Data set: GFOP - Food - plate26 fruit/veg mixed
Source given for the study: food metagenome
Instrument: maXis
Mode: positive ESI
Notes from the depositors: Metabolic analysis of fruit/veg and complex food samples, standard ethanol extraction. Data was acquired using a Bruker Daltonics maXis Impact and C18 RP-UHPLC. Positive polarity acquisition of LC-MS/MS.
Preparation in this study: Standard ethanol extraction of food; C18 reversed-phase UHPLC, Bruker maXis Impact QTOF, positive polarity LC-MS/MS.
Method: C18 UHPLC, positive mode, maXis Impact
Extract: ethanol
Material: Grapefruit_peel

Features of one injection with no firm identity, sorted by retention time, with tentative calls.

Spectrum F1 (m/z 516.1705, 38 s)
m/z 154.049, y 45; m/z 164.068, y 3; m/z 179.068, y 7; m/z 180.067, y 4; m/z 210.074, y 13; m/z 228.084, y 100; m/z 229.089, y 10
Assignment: Candidate ion formulas, none certain: C22H30NO13+ 0.50. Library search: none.

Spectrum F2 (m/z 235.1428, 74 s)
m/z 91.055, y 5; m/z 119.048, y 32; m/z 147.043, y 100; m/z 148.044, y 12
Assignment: [M+H]+ of C13H18N2O2; best candidate, uncertain: Coumaroyl putrescin, NCCCCNC(=O)C=Cc1ccc(O)cc1. Class: Cinnamic acids and derivatives.
Assigned peaks: 147.043 C9H7O2+ loss of C4H12N2; 119.048 C8H7O+
Possible structures for C13H18N2O2 [M+H]+ (probability): 0.58 Coumaroyl putrescin, NCCCCNC(=O)C=Cc1ccc(O)cc1; 0.42 other

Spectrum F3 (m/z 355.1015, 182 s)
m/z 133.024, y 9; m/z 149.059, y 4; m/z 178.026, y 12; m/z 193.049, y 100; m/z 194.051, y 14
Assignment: Tentatively Scopolin, COc1cc2ccc(=O)oc2cc1OC1OC(CO)C(O)C(O)C1O or a related isomer (C16H18O9, [M+H]+). Class: Coumarins and derivatives.
Assigned peaks: 193.049 C10H9O4+
Possible structures for C16H18O9 [M+H]+ (probability): 0.63 Scopolin, COc1cc2ccc(=O)oc2cc1OC1OC(CO)C(O)C(O)C1O; 0.05 Magnolioside, COc1cc2oc(=O)ccc2cc1OC1OC(CO)C(O)C(O)C1O; 0.32 other

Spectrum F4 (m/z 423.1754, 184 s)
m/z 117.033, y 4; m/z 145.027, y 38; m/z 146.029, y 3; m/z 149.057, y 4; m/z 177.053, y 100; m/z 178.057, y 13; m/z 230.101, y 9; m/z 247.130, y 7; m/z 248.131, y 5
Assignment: Ion C20H27N2O8+, likely [M+H]+ of C20H26N2O8; structure open.
Assigned peaks: 247.130 C15H19O3+; 230.101 C10H16NO5+; 177.053 C10H9O3+; 149.057 C9H9O2+; 145.027 C9H5O2+; 117.033 C8H5O+
Possible structures for C20H26N2O8 [M+H]+ (probability): 0.14 COc1cc(C=CC(=O)NC(CCC(=O)NC(C(=O)O)C(C)C)C(=O)O)ccc1O (in silico); 0.86 other

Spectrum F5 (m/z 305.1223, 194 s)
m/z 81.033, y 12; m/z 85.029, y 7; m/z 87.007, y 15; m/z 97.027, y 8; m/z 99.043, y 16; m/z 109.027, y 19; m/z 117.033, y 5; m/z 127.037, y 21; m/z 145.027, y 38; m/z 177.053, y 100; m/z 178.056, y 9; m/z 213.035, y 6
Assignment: The ion is C13H21O8+. This scan alone may not settle the call.
Assigned peaks: 177.053 C10H9O3+; 145.027 C9H5O2+; 127.037 C6H7O3+; 117.033 C8H5O+; 109.027 C6H5O2+; 99.043 C5H7O2+; 97.027 C5H5O2+; 87.007 C3H3O3+; 85.029 C4H5O2+; 81.033 C5H5O+

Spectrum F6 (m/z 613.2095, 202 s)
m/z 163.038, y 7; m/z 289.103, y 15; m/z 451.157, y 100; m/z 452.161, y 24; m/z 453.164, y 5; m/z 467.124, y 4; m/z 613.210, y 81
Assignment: Mass differences fit C6H10O5 to 451.157, C12H20O10 to 289.103. No formula scored well. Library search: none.

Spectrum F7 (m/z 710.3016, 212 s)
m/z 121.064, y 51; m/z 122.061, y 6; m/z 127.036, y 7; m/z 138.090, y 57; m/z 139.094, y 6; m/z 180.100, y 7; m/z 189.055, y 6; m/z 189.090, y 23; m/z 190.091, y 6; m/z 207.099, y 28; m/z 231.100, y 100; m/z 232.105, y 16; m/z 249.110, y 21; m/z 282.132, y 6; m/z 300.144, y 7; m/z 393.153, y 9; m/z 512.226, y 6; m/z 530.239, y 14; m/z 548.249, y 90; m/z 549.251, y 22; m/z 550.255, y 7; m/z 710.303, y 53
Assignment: Mass differences fit C6H10O5 to 548.249, C6H12O6 to 530.239. No formula scored well. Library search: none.

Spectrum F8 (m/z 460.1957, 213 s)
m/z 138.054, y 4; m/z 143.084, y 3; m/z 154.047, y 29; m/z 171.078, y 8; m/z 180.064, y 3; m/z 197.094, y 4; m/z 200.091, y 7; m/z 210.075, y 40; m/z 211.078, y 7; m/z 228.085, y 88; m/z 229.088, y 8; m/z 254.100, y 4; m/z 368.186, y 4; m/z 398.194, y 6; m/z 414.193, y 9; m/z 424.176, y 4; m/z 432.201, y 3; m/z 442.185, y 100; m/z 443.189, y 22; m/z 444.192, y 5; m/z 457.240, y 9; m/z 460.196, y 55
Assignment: Tentative composition C24H30NO8+.
Assigned peaks: 460.196 precursor; 442.185 C24H28NO7+ loss of H2O; 424.176 C24H26NO6+ loss of 2 H2O; 398.194 C23H28NO5+ loss of CH2O3; 254.100 C12H16NO5+; 228.085 C10H14NO5+; 210.075 C10H12NO4+; 200.091 C9H14NO4+; 171.078 C12H11O+; 154.047 C7H8NO3+; 138.054 C7H8NO2+

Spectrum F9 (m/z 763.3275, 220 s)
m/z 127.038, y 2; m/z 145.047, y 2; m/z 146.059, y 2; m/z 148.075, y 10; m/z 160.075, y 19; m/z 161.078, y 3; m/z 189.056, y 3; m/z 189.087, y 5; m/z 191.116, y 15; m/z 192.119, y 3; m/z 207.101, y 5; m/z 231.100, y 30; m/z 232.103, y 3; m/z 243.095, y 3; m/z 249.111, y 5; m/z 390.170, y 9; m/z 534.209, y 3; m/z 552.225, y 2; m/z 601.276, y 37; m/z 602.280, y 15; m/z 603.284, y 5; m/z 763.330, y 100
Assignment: Tentative composition C41H48N4NaO9+.
Assigned peaks: 763.330 precursor; 231.100 C14H15O3+; 207.101 C12H15O3+; 191.116 C11H15N2O+; 160.075 C10H10NO+; 148.075 C9H10NO+; 146.059 C9H8NO+; 127.038 C6H7O3+

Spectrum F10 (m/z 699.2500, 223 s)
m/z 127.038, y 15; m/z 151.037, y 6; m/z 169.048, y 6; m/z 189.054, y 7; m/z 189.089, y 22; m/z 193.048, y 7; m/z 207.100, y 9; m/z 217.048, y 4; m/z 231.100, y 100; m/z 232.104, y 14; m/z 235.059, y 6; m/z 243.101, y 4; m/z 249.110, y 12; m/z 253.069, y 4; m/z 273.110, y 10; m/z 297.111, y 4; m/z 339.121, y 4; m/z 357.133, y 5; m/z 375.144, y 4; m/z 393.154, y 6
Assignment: Tentative composition C32H43O17+.
Assigned peaks: 297.111 C18H17O4+; 273.110 C16H17O4+; 249.110 C14H17O4+; 235.059 C12H11O5+; 231.100 C14H15O3+; 207.100 C12H15O3+; 193.048 C10H9O4+; 189.089 C12H13O2+; 189.054 C11H9O3+; 169.048 C8H9O4+; 151.037 C8H7O3+; 127.038 C6H7O3+

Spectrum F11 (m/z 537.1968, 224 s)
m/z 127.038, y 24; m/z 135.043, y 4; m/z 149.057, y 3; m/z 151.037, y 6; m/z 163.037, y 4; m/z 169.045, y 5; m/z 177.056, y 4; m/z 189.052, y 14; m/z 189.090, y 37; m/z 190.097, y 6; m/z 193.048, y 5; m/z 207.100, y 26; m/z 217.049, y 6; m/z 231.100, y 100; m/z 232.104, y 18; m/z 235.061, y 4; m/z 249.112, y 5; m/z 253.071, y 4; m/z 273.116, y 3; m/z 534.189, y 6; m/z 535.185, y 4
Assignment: Tentative composition C26H33O12+.
Assigned peaks: 249.112 C14H17O4+; 231.100 C14H15O3+; 217.049 C12H9O4+; 207.100 C12H15O3+; 193.048 C10H9O4+; 189.090 C12H13O2+; 189.052 C11H9O3+; 163.037 C9H7O3+; 151.037 C8H7O3+; 127.038 C6H7O3+

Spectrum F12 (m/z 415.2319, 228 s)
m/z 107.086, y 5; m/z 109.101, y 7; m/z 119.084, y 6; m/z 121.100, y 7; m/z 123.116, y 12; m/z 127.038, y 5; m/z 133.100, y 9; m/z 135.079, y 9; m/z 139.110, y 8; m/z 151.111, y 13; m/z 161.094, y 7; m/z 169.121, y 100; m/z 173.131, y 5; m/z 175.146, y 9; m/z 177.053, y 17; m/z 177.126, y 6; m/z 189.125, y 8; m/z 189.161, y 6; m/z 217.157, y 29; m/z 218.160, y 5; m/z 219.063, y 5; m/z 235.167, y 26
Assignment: Ion C21H35O8+, likely [M+H]+ of C21H34O8; structure open.
Assigned peaks: 235.167 C15H23O2+; 219.063 C12H11O4+; 217.157 C15H21O+; 189.161 C14H21+; 189.125 C13H17O+; 177.126 C12H17O+; 177.053 C10H9O3+; 175.146 C13H19+; 173.131 C13H17+; 169.121 C10H17O2+; 161.094 C11H13O+; 151.111 C10H15O+; 139.110 C9H15O+; 135.079 C9H11O+; 133.100 C10H13+; 127.038 C6H7O3+; 123.116 C9H15+; 121.100 C9H13+; 119.084 C9H11+; 109.101 C8H13+; 107.086 C8H11+

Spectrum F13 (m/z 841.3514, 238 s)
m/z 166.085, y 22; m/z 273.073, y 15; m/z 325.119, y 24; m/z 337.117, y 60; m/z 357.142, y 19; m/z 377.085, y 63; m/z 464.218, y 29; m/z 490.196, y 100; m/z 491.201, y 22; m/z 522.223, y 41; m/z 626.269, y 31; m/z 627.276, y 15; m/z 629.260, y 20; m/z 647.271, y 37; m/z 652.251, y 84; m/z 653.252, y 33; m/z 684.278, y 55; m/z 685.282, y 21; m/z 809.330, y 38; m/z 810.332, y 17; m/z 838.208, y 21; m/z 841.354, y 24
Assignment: Tentatively COC(=O)C1C(=O)c2c([nH]c(Cc3[nH]c(C=O)c(C)c3CCOC3OC(CO)C(O)C(O)C3O)c2C)C1c1[nH]c(CC2NC(=O)C(C(O)CO)=C2C)c(C)c1CCC(=O)O or a related isomer (C41H52N4O15, [M+H]+). Class: Tetrapyrroles and derivatives.
Assigned peaks: 357.142 C19H21N2O5+; 166.085 C9H12NO2+
Possible structures for C41H52N4O15 [M+H]+ (probability): 0.66 COC(=O)C1C(=O)c2c([nH]c(Cc3[nH]c(C=O)c(C)c3CCOC3OC(CO)C(O)C(O)C3O)c2C)C1c1[nH]c(CC2NC(=O)C(C(O)CO)=C2C)c(C)c1CCC(=O)O; 0.34 other

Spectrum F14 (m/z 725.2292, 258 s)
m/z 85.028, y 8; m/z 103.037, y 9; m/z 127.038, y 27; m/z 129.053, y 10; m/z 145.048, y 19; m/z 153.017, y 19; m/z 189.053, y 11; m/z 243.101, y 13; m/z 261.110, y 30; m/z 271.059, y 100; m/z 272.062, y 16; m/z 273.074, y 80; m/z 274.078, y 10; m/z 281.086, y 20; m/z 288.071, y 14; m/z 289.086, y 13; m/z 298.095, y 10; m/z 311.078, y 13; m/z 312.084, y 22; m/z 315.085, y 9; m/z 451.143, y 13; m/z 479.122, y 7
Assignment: Tentatively Melitidin, CC1OC(OC2C(Oc3cc(O)c4c(c3)OC(c3ccc(O)cc3)CC4=O)OC(COC(=O)CC(C)(O)CC(=O)O)C(O)C2O)C(O)C(O)C1O or a related isomer (C33H40O18, [M+H]+). Class: Flavonoids.
Assigned peaks: 479.122 C15H27O17+; 451.143 C18H27O13+; 315.085 C17H15O6+; 289.086 C19H13O3+; 281.086 C10H17O9+; 273.074 C15H13O5+; 271.059 C15H11O5+; 261.110 C15H17O4+; 243.101 C15H15O3+; 189.053 C11H9O3+; 153.017 C7H5O4+; 145.048 C6H9O4+; 129.053 C6H9O3+; 127.038 C6H7O3+; 103.037 C4H7O3+; 85.028 C4H5O2+
Possible structures for C33H40O18 [M+H]+ (probability): 0.51 Melitidin, CC1OC(OC2C(Oc3cc(O)c4c(c3)OC(c3ccc(O)cc3)CC4=O)OC(COC(=O)CC(C)(O)CC(=O)O)C(O)C2O)C(O)C(O)C1O; 0.04 CC1OC(OC2C(O)C(Oc3cc(O)c4c(c3)OC(c3ccc(O)cc3)CC4=O)OC(CO)C2OC(=O)CC(C)(O)CC(=O)O)C(O)C(O)C1O; 0.03 CC1OC(OC2C(Oc3cc(O)c4c(c3)OC(c3ccc(O)cc3)CC4=O)OC(CO)C(OC(=O)CC(C)(O)CC(=O)O)C2O)C(O)C(O)C1O; 0.42 other

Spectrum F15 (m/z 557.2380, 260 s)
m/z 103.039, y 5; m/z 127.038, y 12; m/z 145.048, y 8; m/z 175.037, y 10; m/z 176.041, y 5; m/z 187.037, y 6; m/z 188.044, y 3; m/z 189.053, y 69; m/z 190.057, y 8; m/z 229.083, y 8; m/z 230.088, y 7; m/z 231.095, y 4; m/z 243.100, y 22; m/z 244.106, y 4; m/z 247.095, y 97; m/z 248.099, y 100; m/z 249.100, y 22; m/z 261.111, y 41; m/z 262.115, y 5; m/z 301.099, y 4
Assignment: The ion is C30H37O10+. This scan alone may not settle the call.
Assigned peaks: 261.111 C15H17O4+; 247.095 C14H15O4+; 243.100 C15H15O3+; 229.083 C14H13O3+; 189.053 C11H9O3+; 187.037 C11H7O3+; 175.037 C10H7O3+; 145.048 C6H9O4+; 127.038 C6H7O3+; 103.039 C4H7O3+

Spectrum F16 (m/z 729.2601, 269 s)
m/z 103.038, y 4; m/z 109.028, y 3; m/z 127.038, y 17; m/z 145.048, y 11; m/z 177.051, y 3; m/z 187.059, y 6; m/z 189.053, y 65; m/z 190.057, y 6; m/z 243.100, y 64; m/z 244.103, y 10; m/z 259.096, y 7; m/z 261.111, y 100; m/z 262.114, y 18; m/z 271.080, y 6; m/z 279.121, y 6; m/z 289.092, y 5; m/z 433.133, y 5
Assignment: Candidate ion formulas, none certain: C42H42NaO10+ 0.26. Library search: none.

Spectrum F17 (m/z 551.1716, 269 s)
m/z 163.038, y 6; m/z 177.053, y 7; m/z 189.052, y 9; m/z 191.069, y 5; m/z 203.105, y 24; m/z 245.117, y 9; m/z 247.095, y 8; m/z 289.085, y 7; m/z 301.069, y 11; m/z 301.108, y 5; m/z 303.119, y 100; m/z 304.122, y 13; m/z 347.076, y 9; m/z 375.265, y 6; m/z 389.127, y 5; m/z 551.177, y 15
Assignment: Ion C24H32NaO13+, likely [M+Na]+ of C24H32O13; structure open. This scan alone may not settle the call.
Assigned peaks: 389.127 C13H25O13+; 301.108 C10H21O10+; 301.069 C16H13O6+; 247.095 C14H15O4+; 245.117 C15H17O3+; 203.105 C13H15O2+; 191.069 C11H11O3+; 177.053 C10H9O3+; 163.038 C9H7O3+
Possible structures for C24H32O13 [M+Na]+ (probability): 0.11 CC(C=CC1(O)C2(C)COC1(C)CC(=O)C2)=CC(=O)OC1OC(COC(=O)CC(=O)O)C(O)C(O)C1O (in silico); 0.89 other

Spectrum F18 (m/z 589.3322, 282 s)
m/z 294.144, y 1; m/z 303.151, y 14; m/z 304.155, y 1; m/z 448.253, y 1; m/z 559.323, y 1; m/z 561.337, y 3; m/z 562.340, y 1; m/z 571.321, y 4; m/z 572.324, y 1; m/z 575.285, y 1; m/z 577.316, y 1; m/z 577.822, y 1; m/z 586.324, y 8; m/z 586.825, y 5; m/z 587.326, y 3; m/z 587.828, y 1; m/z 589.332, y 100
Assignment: Tentative composition C27H46N6NaO7+.
Assigned peaks: 571.321 C27H44N6NaO6+ loss of H2O; 561.337 C26H46N6NaO6+ loss of CO

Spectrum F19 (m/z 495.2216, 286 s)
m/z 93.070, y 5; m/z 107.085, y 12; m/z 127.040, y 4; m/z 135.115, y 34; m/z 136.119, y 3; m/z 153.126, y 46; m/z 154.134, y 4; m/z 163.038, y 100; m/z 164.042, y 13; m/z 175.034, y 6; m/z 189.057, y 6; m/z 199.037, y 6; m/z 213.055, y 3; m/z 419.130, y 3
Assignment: Tentative composition C25H35O10+.
Assigned peaks: 199.037 C12H7O3+; 163.038 C9H7O3+; 153.126 C10H17O+; 135.115 C10H15+; 107.085 C8H11+; 93.070 C7H9+
Possible structures for C25H34O10 [M+H]+ (probability): 0.39 Diversoside, CC(=CCOc1ccc2ccc(=O)oc2c1)CCC(OC1OC(CO)C(O)C(O)C1O)C(C)(C)O; 0.08 CC(=CCOc1ccc2ccc(=O)oc2c1)CCC(O)C(C)(C)OC1OC(CO)C(O)C(O)C1O; 0.53 other

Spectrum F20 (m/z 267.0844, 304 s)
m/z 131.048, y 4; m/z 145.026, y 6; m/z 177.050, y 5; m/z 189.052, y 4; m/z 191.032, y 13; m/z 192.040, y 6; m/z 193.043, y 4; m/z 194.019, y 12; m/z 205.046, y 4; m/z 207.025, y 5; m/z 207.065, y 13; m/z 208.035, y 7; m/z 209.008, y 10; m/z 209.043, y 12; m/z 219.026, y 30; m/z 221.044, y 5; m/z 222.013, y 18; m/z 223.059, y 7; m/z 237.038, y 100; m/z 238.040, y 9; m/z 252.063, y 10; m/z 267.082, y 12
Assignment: [M+H]+ of C13H14O6; best candidate, uncertain: 5,6,7,8-Tetramethoxycoumarin, COc1c(OC)c(OC)c2oc(=O)ccc2c1OC.
Assigned peaks: 267.082 precursor; 237.038 C11H9O6+ loss of C2H6; 223.059 C11H11O5+ loss of C2H4O; 221.044 C11H9O5+ loss of C2H6O; 219.026 C11H7O5+ loss of C2H8O; 209.043 C10H9O5+ loss of C3H6O; 209.008 C9H5O6+ loss of C4H10; 207.065 C11H11O4+ loss of C2H4O2; 207.025 C10H7O5+ loss of C3H8O; 191.032 C10H7O4+ loss of C3H8O2; 189.052 C11H9O3+ loss of C2H6O3; 145.026 C9H5O2+; 131.048 C9H7O+
Possible structures for C13H14O6 [M+H]+ (probability): 0.54 5,6,7,8-Tetramethoxycoumarin, COc1c(OC)c(OC)c2oc(=O)ccc2c1OC; 0.05 8-hydroxy-5,6,7-trimethoxy-3-methylisochromen-1-one, COc1c(OC)c(O)c2c(=O)oc(C)cc2c1OC; 0.41 other

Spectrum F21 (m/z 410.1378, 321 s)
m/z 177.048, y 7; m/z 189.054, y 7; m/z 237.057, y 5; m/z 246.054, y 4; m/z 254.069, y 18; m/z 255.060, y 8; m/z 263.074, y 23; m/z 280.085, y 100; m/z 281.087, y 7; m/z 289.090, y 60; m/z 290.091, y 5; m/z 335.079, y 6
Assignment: Candidate ion formulas, none certain: C18H24N3O6S+ 0.11. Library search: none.

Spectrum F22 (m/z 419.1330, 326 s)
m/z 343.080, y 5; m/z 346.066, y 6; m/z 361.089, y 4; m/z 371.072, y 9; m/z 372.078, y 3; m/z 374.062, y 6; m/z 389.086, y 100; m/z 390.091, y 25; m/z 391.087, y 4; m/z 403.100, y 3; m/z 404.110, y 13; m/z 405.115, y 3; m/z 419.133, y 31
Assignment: Tentatively 7-Hydroxy-3,3',4',5,6,8-hexamethoxyflavone, COc1ccc(-c2oc3c(OC)c(O)c(OC)c(OC)c3c(=O)c2OC)cc1OC or a related isomer (C21H22O9, [M+H]+). Class: Flavonoids.
Assigned peaks: 419.133 precursor; 389.086 C19H17O9+ loss of C2H6; 371.072 C19H15O8+ loss of C2H8O; 343.080 C18H15O7+ loss of C3H8O2
Possible structures for C21H22O9 [M+H]+ (probability): 0.30 COc1ccc(-c2oc3c(OC)c(OC)c(OC)c(O)c3c(=O)c2OC)cc1OC; 0.07 Natsudaidain, COc1ccc(-c2oc3c(OC)c(OC)c(OC)c(OC)c3c(=O)c2O)cc1OC; 0.05 7-Hydroxy-3,3',4',5,6,8-hexamethoxyflavone, COc1ccc(-c2oc3c(OC)c(O)c(OC)c(OC)c3c(=O)c2OC)cc1OC; 0.03 Gardenin A, COc1cc(-c2cc(=O)c3c(O)c(OC)c(OC)c(OC)c3o2)cc(OC)c1OC; 0.55 other
